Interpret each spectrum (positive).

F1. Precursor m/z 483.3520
above 70% of base peak: 59.0499 [C3H7O+] | 30-70%: 104.1073 | 10-30%: 311.2572 117.0913 [C6H13O2+] 101.0600 [C5H9O2+] 89.0602 [C4H9O2+] | below 10%: 184.0732 133.0863 105.1109 90.9770 86.0969 57.0343 [C3H5O+]
[M+H]+ of C24H50O9; a weak lead is CC(O)COC(C)COC(C)COC(C)COCC(C)OCC(C)OCC(C)OCC(C)O or something close to it. Class: Organooxygen compounds. Estimated probability 0.50. It comes off at 30.3 min.
Candidates for C24H50O9 [M+H]+, with the chance of each: PPG (8), CC(O)COC(C)COC(C)COC(C)COC(C)COC(C)COC(C)COC(C)CO 0.30; CC(O)COC(C)COC(C)COC(C)COCC(C)OCC(C)OCC(C)OCC(C)O 0.09; not listed 0.61

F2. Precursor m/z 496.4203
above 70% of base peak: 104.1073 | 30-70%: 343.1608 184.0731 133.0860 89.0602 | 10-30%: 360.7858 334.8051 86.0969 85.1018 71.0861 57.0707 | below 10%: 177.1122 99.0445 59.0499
Small ions: 133.0860 C6H13O3+, 104.1073 C5H14NO+, 99.0445 C5H7O2+, 89.0602 C4H9O2+, 86.0969 C5H12N+, 85.1018 C6H13+, 71.0861 C5H11+. Commonly read as 133.0860 (polyethylene glycol unit), 104.1073 (choline), 89.0602 (polyethylene glycol unit), though other structures fit. No confident formula. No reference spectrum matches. It comes off at 30.3 min.

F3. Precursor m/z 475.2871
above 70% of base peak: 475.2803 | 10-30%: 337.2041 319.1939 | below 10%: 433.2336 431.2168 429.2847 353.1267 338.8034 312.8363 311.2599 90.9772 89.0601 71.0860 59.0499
Small ions: 89.0601 C4H9O2+, 71.0860 C5H11+, 59.0499 C3H7O+. Commonly read as 89.0601 (polyethylene glycol unit), though other structures fit. No confident formula. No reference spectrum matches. It comes off at 30.3 min.

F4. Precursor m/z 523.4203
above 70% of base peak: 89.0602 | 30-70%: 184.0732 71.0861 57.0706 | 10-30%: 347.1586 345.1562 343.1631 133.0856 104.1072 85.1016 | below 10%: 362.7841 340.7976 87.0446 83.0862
Small ions: 104.1072 C5H14NO+, 89.0602 C4H9O2+, 85.1016 C6H13+, 83.0862 C6H11+, 71.0861 C5H11+. Commonly read as 104.1072 (choline), 89.0602 (polyethylene glycol unit), though other structures fit. No confident formula. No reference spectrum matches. It comes off at 30.3 min.

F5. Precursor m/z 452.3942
above 70% of base peak: 311.2575 89.0601 | 30-70%: 133.0859 | 10-30%: 218.9396 99.0442 [C5H7O2+] 87.0444 [C4H7O2+] 85.1016 [C6H13+] 71.0860 [C5H11+] 69.0704 [C5H9+] 59.0499 [C3H7O+] 57.0707 [C4H9+] | below 10%: 90.9769 83.0861 [C6H11+] 62.0607
C24H54NO6+; most likely C24H50O6 as [M+NH4]+. No structure assigned. Estimated probability 0.82. It comes off at 30.3 min.
Candidates for C24H50O6 [M+NH4]+, with the chance of each: CCCCCCCCCCCCCCOCCOCCOCCOCCOCCO 0.43; not listed 0.57

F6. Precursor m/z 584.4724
above 70% of base peak: 89.0601 [C4H9O2+] | 30-70%: 133.0858 [C6H13O3+] | 10-30%: 177.1123 [C8H17O4+] 85.1017 [C6H13+] 71.0861 [C5H11+] 66.9042 57.0706 [C4H9+] | below 10%: 101.0599 [C5H9O2+] 87.0444 [C4H7O2+] 73.0653 [C4H9O+]
[M+NH4]+ of C30H62O9; a weak lead is CCCCCCCCCCCCCCOCCOCCOCCOCCOCCOCCOCCOCCO or something close to it. Estimated probability 0.61. It comes off at 30.3 min.
Candidates for C30H62O9 [M+NH4]+, with the chance of each: CCCCCCCCCCCCCCOCCOCCOCCOCCOCCOCCOCCOCCO 0.61; not listed 0.39

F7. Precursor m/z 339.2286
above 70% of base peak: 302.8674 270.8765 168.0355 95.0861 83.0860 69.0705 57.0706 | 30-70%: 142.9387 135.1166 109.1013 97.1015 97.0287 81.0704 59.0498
Small ions: 109.1013 C8H13+, 97.1015 C7H13+, 97.0287 C5H5O2+, 95.0861 C7H11+, 83.0860 C6H11+, 81.0704 C6H9+, 69.0705 C5H9+, 59.0498 C3H7O+, 57.0706 C4H9+. No confident formula. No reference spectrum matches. It comes off at 30.4 min.

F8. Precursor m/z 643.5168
above 70% of base peak: 500.4823 [C34H62NO+] | 30-70%: 262.2525 | 10-30%: 518.4932 [C34H64NO2+] 501.4843 280.2632 [C18H34NO+] 95.0858 [C7H11+] 81.0702 [C6H9+] | below 10%: 519.4977 83.0858 59.0498 [C3H7O+]
[M+H]+ of C36H71N2O5P; a weak lead is CCCCCCCCCC=CCCC=CC(O)C(COP(=O)(O)CCN)NC(=O)CCCCCCCCCCCCCCC or something close to it. Class: Sphingolipids. Estimated probability 0.52. It comes off at 30.4 min.
Candidates for C36H71N2O5P [M+H]+, with the chance of each: CCCCCCCCCC=CCCC=CC(O)C(COP(=O)(O)CCN)NC(=O)CCCCCCCCCCCCCCC 0.38; not listed 0.62

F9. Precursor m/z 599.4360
above 70% of base peak: 59.0499 [C3H7O+] | 10-30%: 117.0912 [C6H13O2+] 101.0600 [C5H9O2+] | below 10%: 343.1601 337.2078 139.0151 133.0855 115.0753 104.1073 89.0597 [C4H9O2+] 57.0705 57.0341 [C3H5O+]
[M+H]+ of C30H62O11; a weak lead is CC(O)COC(C)COC(C)COC(C)COC(C)COCC(C)OCC(C)OCC(C)OCC(C)OCC(C)O or something close to it. Class: Organooxygen compounds. Estimated probability 0.52. It comes off at 30.4 min.
Candidates for C30H62O11 [M+H]+, with the chance of each: PPG (10), CC(O)COC(C)COC(C)COC(C)COC(C)COC(C)COC(C)COC(C)COC(C)COC(C)CO 0.30; CC(O)COC(C)COC(C)COC(C)COC(C)COCC(C)OCC(C)OCC(C)OCC(C)OCC(C)O 0.13; not listed 0.57

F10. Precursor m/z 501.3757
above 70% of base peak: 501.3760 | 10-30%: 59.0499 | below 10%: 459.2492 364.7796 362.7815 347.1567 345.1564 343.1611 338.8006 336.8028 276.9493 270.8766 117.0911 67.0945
Tentative composition C26H54NaO7+. Another ion of the same compound would help confirm this. It comes off at 30.4 min.

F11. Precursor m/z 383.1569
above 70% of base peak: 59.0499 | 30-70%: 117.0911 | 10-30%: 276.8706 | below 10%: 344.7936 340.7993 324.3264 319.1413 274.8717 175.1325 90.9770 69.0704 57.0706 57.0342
Small ions: 117.0911 C6H13O2+, 59.0499 C3H7O+, 57.0706 C4H9+, 57.0342 C3H5O+. No confident formula. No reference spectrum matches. It comes off at 30.4 min.

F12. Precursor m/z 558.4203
above 70% of base peak: 59.0499 [C3H7O+] | 30-70%: 117.0911 [C6H13O2+] | 10-30%: 57.0343 [C3H5O+] | below 10%: 184.0731 175.1332 [C9H19O3+] 104.1074 89.0600
[M+NH4]+ of C27H56O10; best candidate, uncertain: PPG (9), CC(O)COC(C)COC(C)COC(C)COC(C)COC(C)COC(C)COC(C)COC(C)CO. Class: Organooxygen compounds. Estimated probability 0.58. It comes off at 30.4 min.
Candidates for C27H56O10 [M+NH4]+, with the chance of each: PPG (9), CC(O)COC(C)COC(C)COC(C)COC(C)COC(C)COC(C)COC(C)COC(C)CO 0.58; not listed 0.42

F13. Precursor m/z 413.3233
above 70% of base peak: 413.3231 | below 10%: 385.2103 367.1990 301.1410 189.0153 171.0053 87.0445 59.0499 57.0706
Tentative composition C22H46NaO5+. Another ion of the same compound would help confirm this. It comes off at 30.4 min.

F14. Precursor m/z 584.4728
above 70% of base peak: 89.0601 [C4H9O2+] | 30-70%: 133.0859 [C6H13O3+] | 10-30%: 101.0601 [C5H9O2+] 85.1017 [C6H13+] 71.0861 [C5H11+] 66.9913 57.0707 [C4H9+] | below 10%: 177.1128 [C8H17O4+] 117.0913 [C6H13O2+] 97.1015 83.0861 73.0653 [C4H9O+] 59.0499 [C3H7O+]
[M+NH4]+ of C30H62O9; a weak lead is CCCCCCCCCCCCCCOCCOCCOCCOCCOCCOCCOCCOCCO or something close to it. Class: Organooxygen compounds. Estimated probability 0.59. It comes off at 30.4 min.
Candidates for C30H62O9 [M+NH4]+, with the chance of each: CCCCCCCCCCCCCCOCCOCCOCCOCCOCCOCCOCCOCCO 0.59; not listed 0.41

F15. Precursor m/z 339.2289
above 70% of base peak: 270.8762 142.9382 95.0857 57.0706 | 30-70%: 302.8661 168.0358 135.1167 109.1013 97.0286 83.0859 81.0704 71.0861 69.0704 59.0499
Small ions: 135.1167 C10H15+, 109.1013 C8H13+, 97.0286 C5H5O2+, 95.0857 C7H11+, 83.0859 C6H11+, 81.0704 C6H9+, 71.0861 C5H11+, 69.0704 C5H9+, 57.0706 C4H9+. No confident formula. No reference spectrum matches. It comes off at 30.5 min.

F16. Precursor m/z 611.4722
above 70% of base peak: 89.0601 [C4H9O2+] | 30-70%: 133.0860 [C6H13O3+] | 10-30%: 85.1015 [C6H13+] 71.0861 [C5H11+] 57.0706 [C4H9+] | below 10%: 285.0091 177.1120 104.1070 101.0603 [C5H9O2+] 91.0576 90.9771 87.0443 [C4H7O2+] 73.0653 69.0704
[M+H]+ of C32H66O10; a weak lead is CCCCCCCCCCCCCCOCCOCCOCCOCCOCCOCCOCCOCCOCCO or something close to it. Class: Organooxygen compounds. Estimated probability 0.55. It comes off at 30.5 min.
Candidates for C32H66O10 [M+H]+, with the chance of each: CCCCCCCCCCCCCCOCCOCCOCCOCCOCCOCCOCCOCCOCCO 0.55; not listed 0.45

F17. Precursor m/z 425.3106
above 70% of base peak: 59.0499 [C3H7O+] | 10-30%: 117.0912 [C6H13O2+] 101.0600 [C5H9O2+] | below 10%: 365.1920 266.2479 89.0601 [C4H9O2+ (piece *COC(C)CO)] 67.0028 [H3O4+] 57.0342 [C3H5O+]
Likely PPG (7), CC(O)COC(C)COC(C)COC(C)COC(C)COC(C)COC(C)CO (C21H44O8, [M+H]+). Class: Organooxygen compounds. Estimated probability 0.72. It comes off at 30.5 min.
Candidates for C21H44O8 [M+H]+, with the chance of each: PPG (7), CC(O)COC(C)COC(C)COC(C)COC(C)COC(C)COC(C)CO 0.72; not listed 0.28

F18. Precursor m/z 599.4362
above 70% of base peak: 59.0499 [C3H7O+] | 10-30%: 117.0910 [C6H13O2+] 101.0599 [C5H9O2+] | below 10%: 533.0574 508.8902 346.9207 276.2379 184.0734 139.0155 104.1072 90.9771 89.0600 [C4H9O2+]
[M+H]+ of C30H62O11; a weak lead is CC(O)COC(C)COC(C)COC(C)COC(C)COCC(C)OCC(C)OCC(C)OCC(C)OCC(C)O or something close to it. Class: Organooxygen compounds. Estimated probability 0.52. It comes off at 30.5 min.
Candidates for C30H62O11 [M+H]+, with the chance of each: PPG (10), CC(O)COC(C)COC(C)COC(C)COC(C)COC(C)COC(C)COC(C)COC(C)COC(C)CO 0.30; CC(O)COC(C)COC(C)COC(C)COC(C)COCC(C)OCC(C)OCC(C)OCC(C)OCC(C)O 0.13; not listed 0.57

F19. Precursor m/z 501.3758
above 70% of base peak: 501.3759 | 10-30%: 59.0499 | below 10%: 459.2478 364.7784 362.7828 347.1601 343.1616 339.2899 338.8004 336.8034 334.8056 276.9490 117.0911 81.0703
Tentative composition C26H54NaO7+. Another ion of the same compound would help confirm this. It comes off at 30.5 min.

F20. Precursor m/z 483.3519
above 70% of base peak: 59.0499 [C3H7O+] | 30-70%: 104.1073 | 10-30%: 311.2574 117.0912 [C6H13O2+] 101.0601 [C5H9O2+] | below 10%: 184.0735 175.1334 133.0862 105.1108 89.0602 [C4H9O2+] 71.0861 [C5H11+] 57.0343 [C3H5O+]
[M+H]+ of C24H50O9; a weak lead is CC(O)COC(C)COC(C)COC(C)COCC(C)OCC(C)OCC(C)OCC(C)O or something close to it. Class: Organooxygen compounds. Estimated probability 0.50. It comes off at 30.5 min.
Candidates for C24H50O9 [M+H]+, with the chance of each: PPG (8), CC(O)COC(C)COC(C)COC(C)COC(C)COC(C)COC(C)COC(C)CO 0.30; CC(O)COC(C)COC(C)COC(C)COCC(C)OCC(C)OCC(C)OCC(C)O 0.09; not listed 0.61

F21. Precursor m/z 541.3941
above 70% of base peak: 59.0499 [C3H7O+] | 30-70%: 89.0602 [C4H9O2+] | 10-30%: 133.0858 [C6H13O3+] 117.0912 [C6H13O2+] 101.0600 [C5H9O2+] 81.0701 [C6H9+] | below 10%: 277.9771 221.9507 85.1016 [C6H13+] 71.0861 [C5H11+] 57.0705 [C4H9+] 57.0342 [C3H5O+]
Likely PPG (9), CC(O)COC(C)COC(C)COC(C)COC(C)COC(C)COC(C)COC(C)COC(C)CO or a close isomer (C27H56O10, [M+H]+). Class: Organooxygen compounds. Estimated probability 0.77. It comes off at 30.5 min.
Candidates for C27H56O10 [M+H]+, with the chance of each: PPG (9), CC(O)COC(C)COC(C)COC(C)COC(C)COC(C)COC(C)COC(C)COC(C)CO 0.50; not listed 0.50

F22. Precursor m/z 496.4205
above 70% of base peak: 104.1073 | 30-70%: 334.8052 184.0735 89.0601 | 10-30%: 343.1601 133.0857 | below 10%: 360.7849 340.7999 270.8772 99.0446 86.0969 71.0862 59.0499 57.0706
Small ions: 104.1073 C5H14NO+, 99.0446 C5H7O2+, 89.0601 C4H9O2+, 86.0969 C5H12N+, 71.0862 C5H11+, 59.0499 C3H7O+, 57.0706 C4H9+. Commonly read as 104.1073 (choline), 89.0601 (polyethylene glycol unit), though other structures fit. No confident formula. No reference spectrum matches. It comes off at 30.5 min.

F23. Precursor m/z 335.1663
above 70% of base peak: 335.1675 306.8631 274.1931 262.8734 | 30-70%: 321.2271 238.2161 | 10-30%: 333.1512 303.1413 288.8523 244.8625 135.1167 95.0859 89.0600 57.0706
Precursor loses CH4O to 303.1413. Small ions: 135.1167 C10H15+, 95.0859 C7H11+, 89.0600 C4H9O2+, 57.0706 C4H9+. Commonly read as 89.0600 (polyethylene glycol unit), though other structures fit. No confident formula. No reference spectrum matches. It comes off at 30.5 min.

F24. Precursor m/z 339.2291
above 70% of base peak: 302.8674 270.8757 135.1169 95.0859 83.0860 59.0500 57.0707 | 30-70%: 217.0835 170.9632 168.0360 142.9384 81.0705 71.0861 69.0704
Small ions: 135.1169 C10H15+, 95.0859 C7H11+, 83.0860 C6H11+, 81.0705 C6H9+, 71.0861 C5H11+, 69.0704 C5H9+. No confident formula. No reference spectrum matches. It comes off at 30.5 min.

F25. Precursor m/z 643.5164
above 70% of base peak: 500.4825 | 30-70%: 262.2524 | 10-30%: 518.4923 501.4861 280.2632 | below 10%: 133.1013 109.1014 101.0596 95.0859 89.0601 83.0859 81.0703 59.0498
[M+H]+ of C36H71N2O5P; a weak lead is CCCCCCCCCC=CCCC=CC(O)C(COP(=O)(O)CCN)NC(=O)CCCCCCCCCCCCCCC or something close to it. It comes off at 30.6 min.

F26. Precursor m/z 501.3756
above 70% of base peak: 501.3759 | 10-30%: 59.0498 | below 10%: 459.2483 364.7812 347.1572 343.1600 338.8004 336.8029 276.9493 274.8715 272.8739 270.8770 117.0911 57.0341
Tentative composition C26H54NaO7+. Another ion of the same compound would help confirm this. It comes off at 30.6 min.

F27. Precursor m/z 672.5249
above 70% of base peak: 89.0601 [C4H9O2+] | 30-70%: 133.0856 [C6H13O3+] | 10-30%: 85.1017 [C6H13+] 71.0860 [C5H11+] 66.9985 57.0706 [C4H9+] | below 10%: 177.1120 [C8H17O4+] 117.0914 [C6H13O2+] 101.0601 97.1014 73.0655 [C4H9O+] 69.0705 67.0023 [H3O4+] 59.0499 [C3H7O+]
[M+NH4]+ of C34H70O11; a weak lead is CCCCCCCCCCCCCCOCCOCCOCCOCCOCCOCCOCCOCCOCCOCCO or something close to it. Class: Organooxygen compounds. Estimated probability 0.59. It comes off at 30.6 min.
Candidates for C34H70O11 [M+NH4]+, with the chance of each: CCCCCCCCCCCCCCOCCOCCOCCOCCOCCOCCOCCOCCOCCOCCO 0.59; not listed 0.41

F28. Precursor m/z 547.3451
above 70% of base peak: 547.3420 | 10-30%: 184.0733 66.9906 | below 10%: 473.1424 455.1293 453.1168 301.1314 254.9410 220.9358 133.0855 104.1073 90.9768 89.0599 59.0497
Small ions: 104.1073 C5H14NO+, 89.0599 C4H9O2+, 59.0497 C3H7O+. Commonly read as 104.1073 (choline), 89.0599 (polyethylene glycol unit), though other structures fit. No confident formula. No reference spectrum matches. It comes off at 30.6 min.

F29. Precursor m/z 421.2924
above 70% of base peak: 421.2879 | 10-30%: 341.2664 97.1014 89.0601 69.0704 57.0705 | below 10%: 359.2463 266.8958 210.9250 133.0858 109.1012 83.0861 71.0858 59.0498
Small ions: 109.1012 C8H13+, 97.1014 C7H13+, 89.0601 C4H9O2+, 83.0861 C6H11+, 71.0858 C5H11+, 69.0704 C5H9+, 59.0498 C3H7O+, 57.0705 C4H9+. Commonly read as 89.0601 (polyethylene glycol unit), though other structures fit. Ranked ion formulas (unconfirmed): C23H42NaO5+, score 0.17. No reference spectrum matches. It comes off at 30.6 min.

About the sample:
Source: Bathymodiolus childressi
Instrument: Q Exactive
Preparation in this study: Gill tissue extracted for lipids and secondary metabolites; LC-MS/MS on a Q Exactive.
Material: gill tissue
Data set: Bathymodiolus comp
